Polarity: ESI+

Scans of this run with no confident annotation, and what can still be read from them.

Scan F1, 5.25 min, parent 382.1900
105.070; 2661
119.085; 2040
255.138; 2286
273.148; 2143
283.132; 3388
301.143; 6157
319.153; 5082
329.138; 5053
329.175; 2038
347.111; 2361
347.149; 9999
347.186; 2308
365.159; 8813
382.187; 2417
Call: Reads as metal adduct ion. Confidence 0.83.

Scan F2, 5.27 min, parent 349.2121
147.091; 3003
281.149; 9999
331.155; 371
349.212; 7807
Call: Tentative composition C19H29N2O4+. Confidence 0.58.
Peak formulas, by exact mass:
  349.212 C19H29N2O4+ precursor
  281.149 C14H21N2O4+ (loss of C5H8)
  147.091 C9H11N2+

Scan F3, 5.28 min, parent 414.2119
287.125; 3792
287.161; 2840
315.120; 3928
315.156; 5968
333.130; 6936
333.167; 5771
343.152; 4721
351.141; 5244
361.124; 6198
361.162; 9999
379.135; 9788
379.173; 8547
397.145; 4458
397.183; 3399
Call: No formula scored well. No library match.

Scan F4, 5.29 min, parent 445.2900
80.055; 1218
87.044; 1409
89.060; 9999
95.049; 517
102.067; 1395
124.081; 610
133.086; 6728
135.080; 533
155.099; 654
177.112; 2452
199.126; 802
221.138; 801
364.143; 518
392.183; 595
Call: Small ions: 135.080 C9H11O+, 95.049 C6H7O+, 89.060 C4H9O2+, 87.044 C4H7O2+. Candidate ion formulas, none certain: C22H41N2O7+ (score 0.26, explains 66%). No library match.

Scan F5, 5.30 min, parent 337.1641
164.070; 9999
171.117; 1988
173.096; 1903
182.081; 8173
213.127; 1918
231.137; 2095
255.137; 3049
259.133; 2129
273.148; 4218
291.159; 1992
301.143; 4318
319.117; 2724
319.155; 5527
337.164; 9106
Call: Likely formula C18H24O6 ([M+H]+, ion C18H25O6+). Confidence 0.93.
Peak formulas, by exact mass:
  337.164 C18H25O6+ precursor
  319.155 C18H23O5+ (loss of H2O)
  301.143 C18H21O4+ (loss of 2 H2O)
  291.159 C17H23O4+ (loss of CH2O2)
  273.148 C17H21O3+ (loss of CH2O2 + H2O)
  259.133 C16H19O3+ (loss of C2H6O3)
  255.137 C17H19O2+ (loss of CH6O4)
  231.137 C15H19O2+ (loss of C3H6O4)
  213.127 C15H17O+ (loss of C3H8O5)
  173.096 C12H13O+ (loss of C6H12O5)
  171.117 C13H15+ (loss of C5H10O6)

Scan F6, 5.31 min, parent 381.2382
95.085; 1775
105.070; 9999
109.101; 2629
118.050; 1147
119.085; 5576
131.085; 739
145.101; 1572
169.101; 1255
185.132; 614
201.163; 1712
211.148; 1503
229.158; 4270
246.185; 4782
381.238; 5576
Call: Candidate ion formulas, none certain: C20H33N2O5+ (score 0.71, explains 92%). The first would be C20H32N2O5 as [M+H]+. Assuming C20H33N2O5+: main product ions: 246.185 C16H24NO+, 229.158 C16H21O+, 201.163 C15H21+, 185.132 C14H17+, 169.101 C13H13+, 145.101 C11H13+, 131.085 C10H11+, 119.085 C9H11+, 118.050 C4H8NO3+, 109.101 C8H13+, 105.070 C8H9+, 95.085 C7H11+. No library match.

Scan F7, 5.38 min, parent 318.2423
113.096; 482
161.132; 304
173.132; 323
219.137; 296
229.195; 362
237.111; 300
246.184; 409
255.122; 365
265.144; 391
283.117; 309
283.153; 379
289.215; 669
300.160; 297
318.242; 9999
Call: Likely formula C20H31NO2 ([M+H]+, ion C20H32NO2+). Confidence 0.82.
Peak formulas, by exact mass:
  318.242 C20H32NO2+ precursor
  289.215 C19H29O2+ (loss of CH3N)
  246.184 C16H24NO+ (loss of C4H8O)
  229.195 C17H25+ (loss of C3H7NO2)
  219.137 C14H19O2+ (loss of C6H13N)
  173.132 C13H17+ (loss of C7H15NO2)
  161.132 C12H17+ (loss of C8H15NO2)
  113.096 C7H13O+

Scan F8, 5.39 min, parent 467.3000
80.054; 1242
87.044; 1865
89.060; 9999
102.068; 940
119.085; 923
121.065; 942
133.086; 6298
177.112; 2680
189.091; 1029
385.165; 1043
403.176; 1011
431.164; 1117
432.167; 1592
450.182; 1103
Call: Tentative composition C26H43O7+. This scan alone may not settle the call. Confidence 0.82.
Peak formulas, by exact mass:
  189.091 C12H13O2+
  121.065 C8H9O+
  119.085 C9H11+
  87.044 C4H7O2+
